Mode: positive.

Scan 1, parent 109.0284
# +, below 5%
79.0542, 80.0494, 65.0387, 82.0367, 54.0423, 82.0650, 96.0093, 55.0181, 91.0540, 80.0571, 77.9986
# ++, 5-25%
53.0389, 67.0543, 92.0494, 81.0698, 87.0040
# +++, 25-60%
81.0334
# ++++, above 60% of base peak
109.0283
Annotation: [M+H-H2O]+ of C6H6O3; a weak lead is 5-Hydroxymethyl-2-furancarboxaldehyde, O=Cc1ccc(CO)o1 or something close to it. RT 1.4 min.
Fragment ions: 53.0389 C4H5+ (loss of C2O2); 81.0334 C5H5O+ (loss of CO); 109.0283 precursor
Structure candidates, most likely first: 5-Hydroxymethyl-2-furancarboxaldehyde, O=Cc1ccc(CO)o1 as [M+H-H2O]+ (0.27); 1,4-benzoquinone, O=C1C=CC(=O)C=C1 as [M+H]+ (0.04); other (0.69)

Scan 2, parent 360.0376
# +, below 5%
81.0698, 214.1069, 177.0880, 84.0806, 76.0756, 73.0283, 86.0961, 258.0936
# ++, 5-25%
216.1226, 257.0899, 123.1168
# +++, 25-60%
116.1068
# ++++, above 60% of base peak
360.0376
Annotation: By mass alone: 123.1168 C9H15+, 116.1068 C6H14NO+, 86.0961 C5H12N+, 84.0806 C5H10N+, 81.0698 C6H9+, 76.0756 C3H10NO+, 73.0283 C3H5O2+. No formula scored well. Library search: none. RT 1.4 min.

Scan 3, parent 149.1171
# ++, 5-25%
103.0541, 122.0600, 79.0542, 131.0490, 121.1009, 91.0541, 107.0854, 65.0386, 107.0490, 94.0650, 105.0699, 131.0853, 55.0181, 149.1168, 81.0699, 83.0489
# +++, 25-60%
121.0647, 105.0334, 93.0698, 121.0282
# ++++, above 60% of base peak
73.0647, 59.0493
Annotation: C7H17O3+; most likely C7H16O3 as [M+H]+. No structure assigned. RT 1.5 min.

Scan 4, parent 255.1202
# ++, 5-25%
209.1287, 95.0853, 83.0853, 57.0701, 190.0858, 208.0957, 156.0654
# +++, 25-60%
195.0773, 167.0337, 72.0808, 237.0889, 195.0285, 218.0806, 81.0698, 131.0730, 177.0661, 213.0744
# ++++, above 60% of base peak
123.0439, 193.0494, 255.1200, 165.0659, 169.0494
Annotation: Losses from the precursor: C3H6 to 213.0744. By mass alone: 95.0853 C7H11+, 83.0853 C6H11+, 81.0698 C6H9+, 72.0808 C4H10N+, 57.0701 C4H9+. No formula scored well. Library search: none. RT 1.5 min.

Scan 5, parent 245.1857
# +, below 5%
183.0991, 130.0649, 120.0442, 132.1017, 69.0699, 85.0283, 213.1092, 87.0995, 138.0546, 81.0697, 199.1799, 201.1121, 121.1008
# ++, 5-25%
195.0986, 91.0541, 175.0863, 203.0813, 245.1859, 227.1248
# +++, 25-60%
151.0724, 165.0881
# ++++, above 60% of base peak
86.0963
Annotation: [M+H]+ of C12H24N2O3; a weak lead is H-Leu-Ile-OH, CCC(C)C(NC(=O)C(N)CC(C)C)C(=O)O or something close to it. Class: Carboxylic acids and derivatives. RT 1.5 min.
Fragment ions: 86.0963 C5H12N+; 91.0541 C7H7+; 130.0649 C9H8N+; 245.1859 precursor
Structure candidates for C12H24N2O3 [M+H]+, most likely first: Isoleucylisoleucine, CCC(C)C(N)C(=O)NC(C(=O)O)C(C)CC (0.09); H-Leu-Ile-OH, CCC(C)C(NC(=O)C(N)CC(C)C)C(=O)O (0.08); Leucylleucine, CC(C)CC(N)C(=O)NC(CC(C)C)C(=O)O (0.07); H-Ile-Leu-OH, CCC(C)C(N)C(=O)NC(CC(C)C)C(=O)O (0.05); other (0.71)

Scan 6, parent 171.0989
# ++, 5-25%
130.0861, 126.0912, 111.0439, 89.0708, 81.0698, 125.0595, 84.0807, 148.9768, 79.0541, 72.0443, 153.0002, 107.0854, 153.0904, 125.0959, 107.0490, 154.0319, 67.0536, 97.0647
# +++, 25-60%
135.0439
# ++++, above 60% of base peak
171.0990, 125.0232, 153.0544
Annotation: Best ion formula, uncertain: C5H11N6O+. The call may need more than this one scan. RT 1.5 min.

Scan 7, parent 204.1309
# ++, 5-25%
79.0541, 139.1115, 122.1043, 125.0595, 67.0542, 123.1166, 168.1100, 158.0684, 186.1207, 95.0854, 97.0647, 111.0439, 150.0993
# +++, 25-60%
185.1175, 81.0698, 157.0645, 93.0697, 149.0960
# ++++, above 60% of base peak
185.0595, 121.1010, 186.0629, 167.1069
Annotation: C10H19O4+; most likely C10H18O4 as [M+H]+. No structure assigned. The selected precursor is its M+1 isotope peak. RT 1.5 min.

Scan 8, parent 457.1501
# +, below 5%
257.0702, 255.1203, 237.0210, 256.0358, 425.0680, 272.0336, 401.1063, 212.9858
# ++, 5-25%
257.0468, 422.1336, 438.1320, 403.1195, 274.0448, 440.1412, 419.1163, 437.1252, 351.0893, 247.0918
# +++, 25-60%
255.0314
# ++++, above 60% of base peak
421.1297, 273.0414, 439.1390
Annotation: Losses from the precursor: H2O to 439.1390, 2 H2O to 421.1297, 3 H2O to 403.1195. Formula candidates: C25H21N4O5+ (score 0.79, explains 82%); C20H24F3N4O3S+ (score 0.12, explains 90%). Assuming C25H21N4O5+: fragment formulas: 439.1390 C25H19N4O4+, 421.1297 C25H17N4O3+, 403.1195 C25H15N4O2+. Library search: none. RT 1.5 min.

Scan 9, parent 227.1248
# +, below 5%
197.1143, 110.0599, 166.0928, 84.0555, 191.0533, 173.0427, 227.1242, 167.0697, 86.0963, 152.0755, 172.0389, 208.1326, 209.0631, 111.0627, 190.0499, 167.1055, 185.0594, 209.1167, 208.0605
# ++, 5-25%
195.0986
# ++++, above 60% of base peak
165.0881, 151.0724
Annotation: Best ion formula, uncertain: C8H15N6O2+. This ion alone may not settle the call. RT 1.6 min.
Fragment ions: 165.0881 C6H9N6+ (loss of C2H6O2); 195.0986 C7H11N6O+ (loss of CH4O); 197.1143 C7H13N6O+ (loss of CH2O); 227.1242 precursor

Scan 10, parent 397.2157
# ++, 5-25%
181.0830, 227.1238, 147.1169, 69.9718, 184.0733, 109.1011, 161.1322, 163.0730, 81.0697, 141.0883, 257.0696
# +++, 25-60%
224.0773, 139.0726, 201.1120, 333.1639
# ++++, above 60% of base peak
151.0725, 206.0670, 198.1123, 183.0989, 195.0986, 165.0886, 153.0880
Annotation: By mass alone: 161.1322 C12H17+, 147.1169 C11H15+, 109.1011 C8H13+, 81.0697 C6H9+. No formula scored well. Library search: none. RT 1.6 min.

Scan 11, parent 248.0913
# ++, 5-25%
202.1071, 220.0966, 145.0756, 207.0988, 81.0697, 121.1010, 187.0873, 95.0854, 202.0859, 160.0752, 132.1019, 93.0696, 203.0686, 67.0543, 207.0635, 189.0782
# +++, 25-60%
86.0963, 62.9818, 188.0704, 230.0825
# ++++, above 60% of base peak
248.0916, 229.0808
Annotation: Composition C13H14NO4+; not identified further. This scan alone may not settle the call. RT 1.6 min.

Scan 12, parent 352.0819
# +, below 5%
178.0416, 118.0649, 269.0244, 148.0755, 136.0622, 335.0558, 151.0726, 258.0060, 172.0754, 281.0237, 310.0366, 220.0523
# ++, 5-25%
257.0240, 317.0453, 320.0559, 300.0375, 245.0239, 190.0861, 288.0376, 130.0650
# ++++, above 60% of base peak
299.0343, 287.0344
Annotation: Tentatively CC(=O)Nc1ccc(C(O)C(CO)NC(=O)C(Cl)Cl)cc1 (C13H16Cl2N2O4, [M+NH4]+). RT 1.6 min.
Fragment ions: 118.0649 C8H8N+; 130.0650 C9H8N+; 178.0416 C10H9ClN+; 190.0861 C11H12NO2+; 245.0239 C10H11Cl2N2O+; 257.0240 C11H11Cl2N2O+ (loss of C2H9NO3); 269.0244 C12H11Cl2N2O+ (loss of CH9NO3); 287.0344 C12H13Cl2N2O2+ (loss of CH7NO2); 299.0343 C13H13Cl2N2O2+ (loss of 2 H2O + NH3); 317.0453 C13H15Cl2N2O3+ (loss of H2O + NH3); 320.0559 C12H16Cl2N3O3+ (loss of CH4O)
Structure candidates for C13H16Cl2N2O4 [M+NH4]+, most likely first: CC(=O)Nc1ccc(C(O)C(CO)NC(=O)C(Cl)Cl)cc1 (0.67); CC(=O)Nc1cccc(C(O)C(CO)NC(=O)C(Cl)Cl)c1 (in silico) (0.03); other (0.30)

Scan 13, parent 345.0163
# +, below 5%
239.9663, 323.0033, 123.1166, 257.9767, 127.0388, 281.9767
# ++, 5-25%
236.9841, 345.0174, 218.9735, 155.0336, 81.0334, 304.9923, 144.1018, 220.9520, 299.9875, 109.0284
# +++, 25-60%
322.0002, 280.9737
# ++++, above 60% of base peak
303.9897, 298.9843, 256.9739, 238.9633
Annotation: Likely inorganic or metal-containing ion. RT 1.6 min.

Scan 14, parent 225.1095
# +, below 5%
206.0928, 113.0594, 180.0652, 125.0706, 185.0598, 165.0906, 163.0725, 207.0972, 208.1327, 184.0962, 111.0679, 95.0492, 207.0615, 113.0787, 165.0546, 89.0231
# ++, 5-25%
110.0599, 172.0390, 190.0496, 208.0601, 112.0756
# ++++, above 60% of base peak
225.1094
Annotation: Best ion formula, uncertain: C10H18NaO4+. This ion alone may not settle the call. RT 1.6 min.

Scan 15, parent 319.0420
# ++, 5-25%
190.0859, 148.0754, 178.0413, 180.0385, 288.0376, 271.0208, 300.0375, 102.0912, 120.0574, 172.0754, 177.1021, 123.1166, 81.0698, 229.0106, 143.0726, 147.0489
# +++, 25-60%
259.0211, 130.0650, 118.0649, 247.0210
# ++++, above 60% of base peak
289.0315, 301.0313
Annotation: Likely metal adduct ion. RT 1.6 min.

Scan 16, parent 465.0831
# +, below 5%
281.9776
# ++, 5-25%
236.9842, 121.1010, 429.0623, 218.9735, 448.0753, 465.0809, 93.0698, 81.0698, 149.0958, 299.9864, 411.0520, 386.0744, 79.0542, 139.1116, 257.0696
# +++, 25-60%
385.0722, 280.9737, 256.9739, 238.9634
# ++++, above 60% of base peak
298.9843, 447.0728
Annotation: Losses from the precursor: H2O to 447.0728, 2 H2O to 429.0623. Formula candidates: C15H22N4O9PS+ (score 0.75, explains 96%); C21H21O10S+ (score 0.15, explains 88%); C16H22ClN4O8S+ (score 0.10, explains 96%). If right, neutral C15H21N4O9PS, [M+H]+. Assuming C15H22N4O9PS+: assigned ions: 447.0728 C15H20N4O8PS+, 429.0623 C15H18N4O7PS+, 411.0520 C15H16N4O6PS+, 139.1116 C9H15O+, 121.1010 C9H13+, 93.0698 C7H9+, 81.0698 C6H9+, 79.0542 C6H7+. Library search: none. RT 1.6 min.

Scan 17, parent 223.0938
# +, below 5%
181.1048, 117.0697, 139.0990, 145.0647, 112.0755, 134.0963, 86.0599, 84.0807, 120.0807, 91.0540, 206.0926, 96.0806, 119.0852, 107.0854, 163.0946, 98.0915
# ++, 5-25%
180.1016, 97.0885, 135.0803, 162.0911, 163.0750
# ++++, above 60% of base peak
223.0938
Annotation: By mass alone: 120.0807 C8H10N+, 112.0755 C6H10NO+, 107.0854 C8H11+, 86.0599 C4H8NO+, 84.0807 C5H10N+. No formula scored well. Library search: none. RT 1.6 min.

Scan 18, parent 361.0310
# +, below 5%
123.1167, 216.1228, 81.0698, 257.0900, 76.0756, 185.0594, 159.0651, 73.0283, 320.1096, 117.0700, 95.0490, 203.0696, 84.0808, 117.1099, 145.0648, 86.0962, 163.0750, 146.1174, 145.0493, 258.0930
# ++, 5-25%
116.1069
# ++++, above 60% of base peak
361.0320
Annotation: By mass alone: 159.0651 C7H11O4+, 146.1174 C7H16NO2+, 145.0493 C6H9O4+, 123.1167 C9H15+, 117.0700 C9H9+, 116.1069 C6H14NO+, 95.0490 C6H7O+, 86.0962 C5H12N+, 84.0808 C5H10N+, 81.0698 C6H9+, 76.0756 C3H10NO+, 73.0283 C3H5O2+. No formula scored well. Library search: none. RT 1.6 min.

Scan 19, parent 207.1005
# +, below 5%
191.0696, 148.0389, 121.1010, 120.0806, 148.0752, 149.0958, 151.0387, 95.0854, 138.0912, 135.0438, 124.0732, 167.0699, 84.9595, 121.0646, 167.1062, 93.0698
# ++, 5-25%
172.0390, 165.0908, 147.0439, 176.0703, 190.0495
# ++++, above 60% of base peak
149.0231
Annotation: Best ion formula, uncertain: C12H15O3+. This scan alone may not settle the call. RT 1.6 min.
Fragment ions: 147.0439 C9H7O2+ (loss of C3H8O); 149.0231 C8H5O3+ (loss of C4H10); 165.0908 C10H13O2+ (loss of C2H2O); 191.0696 C11H11O3+ (loss of CH4)
Structure candidates for C12H14O3 [M+H]+, most likely first: COc1ccc2c(c1)C(=O)CC(C)(C)O2 (0.16); other (0.84)

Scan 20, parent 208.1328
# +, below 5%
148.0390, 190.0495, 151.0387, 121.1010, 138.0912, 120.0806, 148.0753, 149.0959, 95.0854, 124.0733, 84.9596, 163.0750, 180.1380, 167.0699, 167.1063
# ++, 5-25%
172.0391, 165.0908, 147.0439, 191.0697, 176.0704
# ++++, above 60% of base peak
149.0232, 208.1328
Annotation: Composition C12H18NO2+; not identified further. This scan alone may not settle the call. RT 1.6 min.

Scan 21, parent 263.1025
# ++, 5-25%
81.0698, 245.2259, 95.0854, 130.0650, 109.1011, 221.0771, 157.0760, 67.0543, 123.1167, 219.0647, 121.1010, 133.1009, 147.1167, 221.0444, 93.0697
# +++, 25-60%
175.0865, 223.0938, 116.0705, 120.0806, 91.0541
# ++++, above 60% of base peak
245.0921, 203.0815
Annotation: [M+H]+ of C13H14N2O4; a weak lead is O=C(O)CC1NC(=O)C(Cc2ccccc2)NC1=O or something close to it. RT 1.7 min.
Fragment ions: 67.0543 C5H7+; 81.0698 C6H9+; 91.0541 C7H7+; 93.0697 C7H9+; 95.0854 C7H11+; 116.0705 C5H10NO2+; 120.0806 C8H10N+; 121.1010 C9H13+; 130.0650 C9H8N+; 133.1009 C10H13+; 147.1167 C11H15+; 157.0760 C10H9N2+; 175.0865 C10H11N2O+ (loss of C3H4O3); 203.0815 C11H11N2O2+ (loss of C2H4O2); 219.0647 C12H11O4+ (loss of CH4N2); 245.0921 C13H13N2O3+ (loss of H2O)
Structure candidates for C13H14N2O4 [M+H]+, most likely first: O=C(O)CC1NC(=O)C(Cc2ccccc2)NC1=O (0.60); 6-amino-3-benzyl-1,4-oxazocane-2,5,8-trione, NC1CC(=O)OC(=O)C(Cc2ccccc2)NC1=O (0.06); other (0.34)

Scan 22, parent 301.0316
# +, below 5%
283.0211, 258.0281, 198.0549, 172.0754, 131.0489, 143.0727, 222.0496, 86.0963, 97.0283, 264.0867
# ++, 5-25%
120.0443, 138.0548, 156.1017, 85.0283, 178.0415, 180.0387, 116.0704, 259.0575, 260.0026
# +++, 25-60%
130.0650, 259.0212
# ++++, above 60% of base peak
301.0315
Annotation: C13H10NaO7+; most likely C13H10O7 as [M+Na]+. No structure assigned. RT 1.7 min.

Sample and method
Instrument: Q Exactive
Preparation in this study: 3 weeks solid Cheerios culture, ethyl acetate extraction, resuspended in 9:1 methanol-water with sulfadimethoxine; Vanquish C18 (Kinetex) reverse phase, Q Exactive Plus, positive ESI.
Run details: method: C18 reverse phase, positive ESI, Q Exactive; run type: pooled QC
Title: Chemical and Genetic Fungal Diversity
Accession: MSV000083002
